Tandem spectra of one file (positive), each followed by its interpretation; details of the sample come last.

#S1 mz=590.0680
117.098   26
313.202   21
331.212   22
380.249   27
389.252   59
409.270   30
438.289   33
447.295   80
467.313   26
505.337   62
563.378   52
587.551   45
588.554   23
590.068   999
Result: Likely inorganic or metal-containing ion. A better scan would help confirm this. Confidence 0.78. RT = 605 s

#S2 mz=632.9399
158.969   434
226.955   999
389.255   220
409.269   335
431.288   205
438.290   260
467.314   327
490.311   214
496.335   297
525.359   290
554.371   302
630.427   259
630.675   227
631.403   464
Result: Likely inorganic or metal-containing ion. A better scan would help confirm this. Confidence 0.70. RT = 710 s

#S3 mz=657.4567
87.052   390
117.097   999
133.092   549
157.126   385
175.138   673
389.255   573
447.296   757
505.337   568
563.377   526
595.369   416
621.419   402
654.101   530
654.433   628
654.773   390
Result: Tentative composition C34H66NaO10+. This spectrum alone may not be enough to confirm it. Much of the strong signal is not assigned to this ion. RT = 573 s

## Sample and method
Sample origin: Mus musculus
Instrument: impact
Sample: extract: 50% methanol; infection phase: post; treatment: Trypanosoma cruzi infection (CL+Luc); time: day 10 post-infection; health: Chagas disease (infected); method: LC-MS C18 positive ESI, maXis Impact; material: feces; latitude and longitude as deposited: 32.84 N, 117.26 W
